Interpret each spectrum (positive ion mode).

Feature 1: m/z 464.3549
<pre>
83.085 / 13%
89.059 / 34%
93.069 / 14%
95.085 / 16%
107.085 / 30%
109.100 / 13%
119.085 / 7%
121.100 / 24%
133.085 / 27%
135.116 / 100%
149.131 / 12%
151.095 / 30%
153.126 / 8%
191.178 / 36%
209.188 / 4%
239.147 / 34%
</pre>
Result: Ion C24H50NO7+, likely [M+NH4]+ of C24H46O7; structure open. This scan alone may not settle the call. Retention 9.5 min.
Assigned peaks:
  83.085 = C6H11+
  93.069 = C7H9+
  95.085 = C7H11+
  107.085 = C8H11+
  109.100 = C8H13+
  119.085 = C9H11+
  121.100 = C9H13+
  135.116 = C10H15+
  149.131 = C11H17+
  151.095 = C6H15O4+
  153.126 = C10H17O+
  191.178 = C14H23+
  209.188 = C14H25O+
  239.147 = C10H23O6+

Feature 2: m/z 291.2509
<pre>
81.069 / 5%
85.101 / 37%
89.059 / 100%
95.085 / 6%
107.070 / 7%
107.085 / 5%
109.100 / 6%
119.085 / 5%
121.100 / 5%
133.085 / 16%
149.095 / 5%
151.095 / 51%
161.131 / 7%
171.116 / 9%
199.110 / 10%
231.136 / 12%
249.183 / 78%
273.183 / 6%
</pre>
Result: Ion C16H35O4+, likely [M+H]+ of C16H34O4; structure open. Class: Organooxygen compounds. This scan alone may not settle the call. Retention 10.0 min.
Assigned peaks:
  81.069 = C6H9+
  85.101 = C6H13+
  95.085 = C7H11+
  107.070 = C4H11O3+
  107.085 = C8H11+
  109.100 = C8H13+
  119.085 = C9H11+
  121.100 = C9H13+
  151.095 = C6H15O4+
Chance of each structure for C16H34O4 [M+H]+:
  2-[2-(2-decoxyethoxy)ethoxy]ethanol, CCCCCCCCCCOCCOCCOCCO (0.22)
  2-[2-[2-(8-methylnonoxy)ethoxy]ethoxy]ethanol, CC(C)CCCCCCCOCCOCCOCCO (0.03)
  other (0.75)

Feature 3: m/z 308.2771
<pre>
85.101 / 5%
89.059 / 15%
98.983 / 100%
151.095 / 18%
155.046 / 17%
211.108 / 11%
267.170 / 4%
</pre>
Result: Ion C16H38NO4+, likely [M+NH4]+ of C16H34O4; structure open. Much of the strong signal is not assigned to this ion. Retention 10.1 min.

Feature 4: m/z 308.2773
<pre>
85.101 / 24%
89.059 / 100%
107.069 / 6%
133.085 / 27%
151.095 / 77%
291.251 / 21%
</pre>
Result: Tentatively 2-[2-(2-decoxyethoxy)ethoxy]ethanol, CCCCCCCCCCOCCOCCOCCO or a related isomer (C16H34O4, [M+NH4]+). Class: Organooxygen compounds. Retention 10.2 min.
Assigned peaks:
  85.101 = C6H13+
  107.069 = C4H11O3+
  151.095 = C6H15O4+
  291.251 = C16H35O4+ (NH3 lost)
Chance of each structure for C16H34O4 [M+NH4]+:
  2-[2-(2-decoxyethoxy)ethoxy]ethanol, CCCCCCCCCCOCCOCCOCCO (0.56)
  2-[2-[2-(8-methylnonoxy)ethoxy]ethoxy]ethanol, CC(C)CCCCCCCOCCOCCOCCO (0.11)
  other (0.33)

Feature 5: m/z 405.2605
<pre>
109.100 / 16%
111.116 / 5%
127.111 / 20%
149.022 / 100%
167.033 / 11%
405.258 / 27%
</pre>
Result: Ion C24H37O5+, likely [M+H]+ of C24H36O5; structure open. Class: Benzene and substituted derivatives. This scan alone may not settle the call. Retention 10.3 min.
Assigned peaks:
  109.100 = C8H13+
  111.116 = C8H15+
  127.111 = C8H15O+
  149.022 = C8H5O3+
  167.033 = C8H7O4+
  405.258 = precursor
Chance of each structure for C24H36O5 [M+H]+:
  2-O-octanoyl 1-O-octyl benzene-1,2-dicarboxylate, CCCCCCCCOC(=O)c1ccccc1C(=O)OC(=O)CCCCCCC (0.06)
  CCCCC(CC)COC(=O)c1ccccc1C(=O)OCC(CC)CCC(C)=O (in silico) (0.04)
  other (0.90)

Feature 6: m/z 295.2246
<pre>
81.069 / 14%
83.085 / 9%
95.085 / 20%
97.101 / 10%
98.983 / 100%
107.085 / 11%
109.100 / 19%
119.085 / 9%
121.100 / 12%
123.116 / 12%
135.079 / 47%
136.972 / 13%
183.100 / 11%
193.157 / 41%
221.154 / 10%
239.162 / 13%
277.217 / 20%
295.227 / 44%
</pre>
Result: Composition C18H31O3+; not identified further. Retention 10.5 min.
Assigned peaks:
  81.069 = C6H9+
  83.085 = C6H11+
  95.085 = C7H11+
  97.101 = C7H13+
  107.085 = C8H11+
  109.100 = C8H13+
  119.085 = C9H11+
  121.100 = C9H13+
  123.116 = C9H15+
  135.079 = C9H11O+
  183.100 = C10H15O3+
  193.157 = C13H21O+
  239.162 = C14H23O3+ (C4H8 lost)
  295.227 = precursor

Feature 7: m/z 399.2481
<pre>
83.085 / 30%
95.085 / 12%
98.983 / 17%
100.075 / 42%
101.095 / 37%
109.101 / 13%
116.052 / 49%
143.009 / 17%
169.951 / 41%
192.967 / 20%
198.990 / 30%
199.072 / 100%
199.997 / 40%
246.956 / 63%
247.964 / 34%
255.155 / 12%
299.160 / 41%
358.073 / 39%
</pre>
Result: Tri(butoxyethyl)phosphate, CCCCOCCOP(=O)(OCCOCCCC)OCCOCCCC or a close isomer (C18H39O7P, [M+H]+). Retention 10.6 min.

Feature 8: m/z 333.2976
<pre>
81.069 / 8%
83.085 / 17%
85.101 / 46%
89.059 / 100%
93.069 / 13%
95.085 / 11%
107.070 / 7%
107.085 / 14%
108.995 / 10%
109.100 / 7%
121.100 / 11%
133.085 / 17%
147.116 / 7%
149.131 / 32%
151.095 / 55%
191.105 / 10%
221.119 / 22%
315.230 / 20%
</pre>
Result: Tentatively 2-[2-(2-tridecoxyethoxy)ethoxy]ethanol, CCCCCCCCCCCCCOCCOCCOCCO or a related isomer (C19H40O4, [M+H]+). Class: Organooxygen compounds. Retention 10.8 min.
Assigned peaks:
  81.069 = C6H9+
  83.085 = C6H11+
  85.101 = C6H13+
  93.069 = C7H9+
  95.085 = C7H11+
  107.070 = C4H11O3+
  107.085 = C8H11+
  109.100 = C8H13+
  121.100 = C9H13+
  147.116 = C11H15+
  149.131 = C11H17+
  151.095 = C6H15O4+
Chance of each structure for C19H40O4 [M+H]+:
  2-[2-(2-tridecoxyethoxy)ethoxy]ethanol, CCCCCCCCCCCCCOCCOCCOCCO (0.17)
  other (0.83)

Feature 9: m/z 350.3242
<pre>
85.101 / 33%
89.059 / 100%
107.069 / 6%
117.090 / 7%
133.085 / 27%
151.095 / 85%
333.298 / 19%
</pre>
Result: Tentatively 2-[2-(2-tridecoxyethoxy)ethoxy]ethanol, CCCCCCCCCCCCCOCCOCCOCCO or a related isomer (C19H40O4, [M+NH4]+). Class: Organooxygen compounds. Retention 11.0 min.
Assigned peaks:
  85.101 = C6H13+
  107.069 = C4H11O3+
  117.090 = C6H13O2+
  151.095 = C6H15O4+
  333.298 = C19H41O4+ (NH3 lost)
Chance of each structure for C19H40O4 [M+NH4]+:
  2-[2-(2-tridecoxyethoxy)ethoxy]ethanol, CCCCCCCCCCCCCOCCOCCOCCO (0.55)
  2-[2-[2-(11-methyldodecoxy)ethoxy]ethoxy]ethanol, CC(C)CCCCCCCCCCOCCOCCOCCO (0.07)
  other (0.38)

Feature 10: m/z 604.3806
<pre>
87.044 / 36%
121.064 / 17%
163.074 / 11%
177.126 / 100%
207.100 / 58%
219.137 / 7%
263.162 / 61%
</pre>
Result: Likely Cc1cc(CCC(=O)OCCOCCOCCOC(=O)CCc2cc(C)c(O)c(C(C)(C)C)c2)cc(C(C)(C)C)c1O (C34H50O8, [M+NH4]+). Class: Benzene and substituted derivatives. Retention 11.0 min.
Assigned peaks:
  87.044 = C4H7O2+
  121.064 = C8H9O+
  163.074 = C10H11O2+
  177.126 = C12H17O+ from *Cc1cc(C)c(O)c(C(C)(C)C)c1
  207.100 = C12H15O3+
  219.137 = C14H19O2+ from *C(=O)CCc1cc(C)c(O)c(C(C)(C)C)c1
  263.162 = C16H23O3+ from *CCOC(=O)CCc1cc(C)c(O)c(C(C)(C)C)c1
Chance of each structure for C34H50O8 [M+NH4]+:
  Cc1cc(CCC(=O)OCCOCCOCCOC(=O)CCc2cc(C)c(O)c(C(C)(C)C)c2)cc(C(C)(C)C)c1O (0.85)
  other (0.15)

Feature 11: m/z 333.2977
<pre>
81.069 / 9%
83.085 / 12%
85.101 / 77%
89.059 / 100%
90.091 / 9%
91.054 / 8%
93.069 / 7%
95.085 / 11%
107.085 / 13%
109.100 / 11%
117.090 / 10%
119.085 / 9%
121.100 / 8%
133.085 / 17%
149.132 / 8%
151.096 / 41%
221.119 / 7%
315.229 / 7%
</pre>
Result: Tentatively 2-[2-(2-tridecoxyethoxy)ethoxy]ethanol, CCCCCCCCCCCCCOCCOCCOCCO or a related isomer (C19H40O4, [M+H]+). Class: Organooxygen compounds. Retention 11.0 min.
Assigned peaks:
  81.069 = C6H9+
  83.085 = C6H11+
  85.101 = C6H13+
  91.054 = C7H7+
  93.069 = C7H9+
  95.085 = C7H11+
  107.085 = C8H11+
  109.100 = C8H13+
  117.090 = C6H13O2+
  119.085 = C9H11+
  121.100 = C9H13+
  149.132 = C11H17+
  151.096 = C6H15O4+
Chance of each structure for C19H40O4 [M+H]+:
  2-[2-(2-tridecoxyethoxy)ethoxy]ethanol, CCCCCCCCCCCCCOCCOCCOCCO (0.18)
  other (0.82)

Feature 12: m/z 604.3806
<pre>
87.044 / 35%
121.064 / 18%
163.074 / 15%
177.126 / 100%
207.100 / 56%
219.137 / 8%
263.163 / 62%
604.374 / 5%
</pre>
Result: Likely Cc1cc(CCC(=O)OCCOCCOCCOC(=O)CCc2cc(C)c(O)c(C(C)(C)C)c2)cc(C(C)(C)C)c1O (C34H50O8, [M+NH4]+). Class: Benzene and substituted derivatives. Retention 11.2 min.
Assigned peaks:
  87.044 = C4H7O2+
  121.064 = C8H9O+
  163.074 = C10H11O2+
  177.126 = C12H17O+ from *Cc1cc(C)c(O)c(C(C)(C)C)c1
  207.100 = C12H15O3+
  219.137 = C14H19O2+ from *C(=O)CCc1cc(C)c(O)c(C(C)(C)C)c1
  263.163 = C16H23O3+ from *CCOC(=O)CCc1cc(C)c(O)c(C(C)(C)C)c1
  604.374 = precursor
Chance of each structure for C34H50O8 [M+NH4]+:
  Cc1cc(CCC(=O)OCCOCCOCCOC(=O)CCc2cc(C)c(O)c(C(C)(C)C)c2)cc(C(C)(C)C)c1O (0.85)
  other (0.15)

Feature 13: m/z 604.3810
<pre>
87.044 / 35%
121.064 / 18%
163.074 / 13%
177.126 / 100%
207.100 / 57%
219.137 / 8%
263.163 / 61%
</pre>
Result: Likely Cc1cc(CCC(=O)OCCOCCOCCOC(=O)CCc2cc(C)c(O)c(C(C)(C)C)c2)cc(C(C)(C)C)c1O (C34H50O8, [M+NH4]+). Class: Benzene and substituted derivatives. Retention 11.3 min.
Assigned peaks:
  87.044 = C4H7O2+
  121.064 = C8H9O+
  163.074 = C10H11O2+
  177.126 = C12H17O+ from *Cc1cc(C)c(O)c(C(C)(C)C)c1
  207.100 = C12H15O3+
  219.137 = C14H19O2+ from *C(=O)CCc1cc(C)c(O)c(C(C)(C)C)c1
  263.163 = C16H23O3+ from *CCOC(=O)CCc1cc(C)c(O)c(C(C)(C)C)c1
Chance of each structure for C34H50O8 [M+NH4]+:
  Cc1cc(CCC(=O)OCCOCCOCCOC(=O)CCc2cc(C)c(O)c(C(C)(C)C)c2)cc(C(C)(C)C)c1O (0.85)
  other (0.15)

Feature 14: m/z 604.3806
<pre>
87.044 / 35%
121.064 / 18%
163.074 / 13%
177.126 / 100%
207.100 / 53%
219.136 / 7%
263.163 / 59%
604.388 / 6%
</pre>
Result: Likely Cc1cc(CCC(=O)OCCOCCOCCOC(=O)CCc2cc(C)c(O)c(C(C)(C)C)c2)cc(C(C)(C)C)c1O (C34H50O8, [M+NH4]+). Class: Benzene and substituted derivatives. Retention 11.4 min.
Assigned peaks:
  87.044 = C4H7O2+
  121.064 = C8H9O+
  163.074 = C10H11O2+
  177.126 = C12H17O+ from *Cc1cc(C)c(O)c(C(C)(C)C)c1
  207.100 = C12H15O3+
  219.136 = C14H19O2+ from *C(=O)CCc1cc(C)c(O)c(C(C)(C)C)c1
  263.163 = C16H23O3+ from *CCOC(=O)CCc1cc(C)c(O)c(C(C)(C)C)c1
Chance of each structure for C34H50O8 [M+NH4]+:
  Cc1cc(CCC(=O)OCCOCCOCCOC(=O)CCc2cc(C)c(O)c(C(C)(C)C)c2)cc(C(C)(C)C)c1O (0.85)
  other (0.15)

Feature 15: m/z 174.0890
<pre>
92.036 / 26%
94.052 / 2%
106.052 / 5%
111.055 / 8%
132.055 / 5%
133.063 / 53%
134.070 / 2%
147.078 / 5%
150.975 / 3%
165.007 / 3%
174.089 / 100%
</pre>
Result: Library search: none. No confident formula. Small ions: 132.055 C7H6N3+. Retention 11.5 min.

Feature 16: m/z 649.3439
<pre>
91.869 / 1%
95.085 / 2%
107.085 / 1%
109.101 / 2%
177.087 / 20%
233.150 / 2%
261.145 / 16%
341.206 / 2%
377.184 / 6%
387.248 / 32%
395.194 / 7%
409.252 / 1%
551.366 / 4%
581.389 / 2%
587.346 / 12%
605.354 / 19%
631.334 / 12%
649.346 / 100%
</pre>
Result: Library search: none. No confident formula. Losses from the precursor: H2O to 631.334, CO2 to 605.354. Small ions: 109.101 C8H13+, 95.085 C7H11+. Retention 11.5 min.

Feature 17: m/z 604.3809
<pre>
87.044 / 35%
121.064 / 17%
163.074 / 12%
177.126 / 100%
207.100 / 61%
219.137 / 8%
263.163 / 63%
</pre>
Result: Likely Cc1cc(CCC(=O)OCCOCCOCCOC(=O)CCc2cc(C)c(O)c(C(C)(C)C)c2)cc(C(C)(C)C)c1O (C34H50O8, [M+NH4]+). Class: Benzene and substituted derivatives. Retention 11.5 min.
Assigned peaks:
  87.044 = C4H7O2+
  121.064 = C8H9O+
  163.074 = C10H11O2+
  177.126 = C12H17O+ from *Cc1cc(C)c(O)c(C(C)(C)C)c1
  207.100 = C12H15O3+
  219.137 = C14H19O2+ from *C(=O)CCc1cc(C)c(O)c(C(C)(C)C)c1
  263.163 = C16H23O3+ from *CCOC(=O)CCc1cc(C)c(O)c(C(C)(C)C)c1
Chance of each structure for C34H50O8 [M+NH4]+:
  Cc1cc(CCC(=O)OCCOCCOCCOC(=O)CCc2cc(C)c(O)c(C(C)(C)C)c2)cc(C(C)(C)C)c1O (0.85)
  other (0.15)

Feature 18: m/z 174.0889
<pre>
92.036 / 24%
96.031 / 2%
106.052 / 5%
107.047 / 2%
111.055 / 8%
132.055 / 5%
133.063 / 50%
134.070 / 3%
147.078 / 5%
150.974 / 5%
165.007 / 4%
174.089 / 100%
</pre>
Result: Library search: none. No confident formula. Losses from the precursor: HCN to 147.078. Small ions: 134.070 C7H8N3+, 132.055 C7H6N3+. Retention 11.6 min.

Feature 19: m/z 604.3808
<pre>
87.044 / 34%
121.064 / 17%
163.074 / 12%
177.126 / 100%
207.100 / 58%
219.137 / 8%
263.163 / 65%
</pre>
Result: Likely Cc1cc(CCC(=O)OCCOCCOCCOC(=O)CCc2cc(C)c(O)c(C(C)(C)C)c2)cc(C(C)(C)C)c1O (C34H50O8, [M+NH4]+). Class: Benzene and substituted derivatives. Retention 11.6 min.
Assigned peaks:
  87.044 = C4H7O2+
  121.064 = C8H9O+
  163.074 = C10H11O2+
  177.126 = C12H17O+ from *Cc1cc(C)c(O)c(C(C)(C)C)c1
  207.100 = C12H15O3+
  219.137 = C14H19O2+ from *C(=O)CCc1cc(C)c(O)c(C(C)(C)C)c1
  263.163 = C16H23O3+ from *CCOC(=O)CCc1cc(C)c(O)c(C(C)(C)C)c1
Chance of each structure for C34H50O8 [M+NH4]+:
  Cc1cc(CCC(=O)OCCOCCOCCOC(=O)CCc2cc(C)c(O)c(C(C)(C)C)c2)cc(C(C)(C)C)c1O (0.85)
  other (0.15)

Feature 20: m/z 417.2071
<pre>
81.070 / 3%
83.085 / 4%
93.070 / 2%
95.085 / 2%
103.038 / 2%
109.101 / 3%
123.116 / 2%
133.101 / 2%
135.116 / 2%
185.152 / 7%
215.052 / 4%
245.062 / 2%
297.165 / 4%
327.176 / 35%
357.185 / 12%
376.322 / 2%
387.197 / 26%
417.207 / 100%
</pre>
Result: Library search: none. Ranked ion formulas (unconfirmed): C24H33O4S+ (94% of fragment height). Losses from the precursor: CH2O to 387.197, C2H4O2 to 357.185. Small ions: 135.116 C10H15+, 133.101 C10H13+, 123.116 C9H15+, 109.101 C8H13+, 103.038 C4H7O3+, 95.085 C7H11+, 93.070 C7H9+, 83.085 C6H11+, 81.070 C6H9+. Retention 11.7 min.

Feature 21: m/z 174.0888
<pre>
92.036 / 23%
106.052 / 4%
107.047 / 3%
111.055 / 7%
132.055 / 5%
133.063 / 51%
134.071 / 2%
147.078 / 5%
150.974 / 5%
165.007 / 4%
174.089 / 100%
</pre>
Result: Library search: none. No confident formula. Small ions: 132.055 C7H6N3+. Retention 11.7 min.

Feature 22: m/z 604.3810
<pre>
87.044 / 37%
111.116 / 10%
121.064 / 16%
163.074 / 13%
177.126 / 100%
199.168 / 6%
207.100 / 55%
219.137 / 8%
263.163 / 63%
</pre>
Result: Likely Cc1cc(CCC(=O)OCCOCCOCCOC(=O)CCc2cc(C)c(O)c(C(C)(C)C)c2)cc(C(C)(C)C)c1O (C34H50O8, [M+NH4]+). Class: Benzene and substituted derivatives. Retention 11.7 min.
Assigned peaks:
  87.044 = C4H7O2+
  111.116 = C8H15+
  121.064 = C8H9O+
  163.074 = C10H11O2+
  177.126 = C12H17O+ from *Cc1cc(C)c(O)c(C(C)(C)C)c1
  199.168 = C12H23O2+
  207.100 = C12H15O3+
  219.137 = C14H19O2+ from *C(=O)CCc1cc(C)c(O)c(C(C)(C)C)c1
  263.163 = C16H23O3+ from *CCOC(=O)CCc1cc(C)c(O)c(C(C)(C)C)c1
Chance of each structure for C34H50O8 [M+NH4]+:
  Cc1cc(CCC(=O)OCCOCCOCCOC(=O)CCc2cc(C)c(O)c(C(C)(C)C)c2)cc(C(C)(C)C)c1O (0.84)
  other (0.16)

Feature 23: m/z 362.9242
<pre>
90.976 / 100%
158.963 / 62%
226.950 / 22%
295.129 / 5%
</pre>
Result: Likely inorganic or metal-containing ion. Retention 11.7 min.

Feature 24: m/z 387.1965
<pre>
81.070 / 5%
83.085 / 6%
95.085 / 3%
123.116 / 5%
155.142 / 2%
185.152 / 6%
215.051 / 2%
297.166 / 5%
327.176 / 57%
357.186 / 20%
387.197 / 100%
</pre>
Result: Tentative composition C17H32NaO8+. Retention 11.8 min.
Assigned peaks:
  81.070 = C6H9+
  83.085 = C6H11+
  95.085 = C7H11+
  123.116 = C9H15+
  155.142 = C10H19O+
  185.152 = C11H21O2+
  215.051 = C7H12NaO6+
  297.166 = C14H26NaO5+ (C3H6O3 lost)
  327.176 = C15H28NaO6+ (C2H4O2 lost)
  357.186 = C16H30NaO7+ (CH2O lost)
  387.197 = precursor

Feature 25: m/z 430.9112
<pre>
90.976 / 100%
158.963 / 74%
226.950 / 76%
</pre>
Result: Probably not a sample metabolite as such: salt cluster ion, C6H6O12Na7+. Retention 11.8 min.

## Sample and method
Source given for the study: environmental samples
Acquired on: Q Exactive
Preparation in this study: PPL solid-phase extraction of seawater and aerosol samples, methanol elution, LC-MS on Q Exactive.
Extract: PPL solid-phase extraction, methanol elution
Time: bloom 1
Project: IIN - MART2018 Sea Spray Aerosol
Accession: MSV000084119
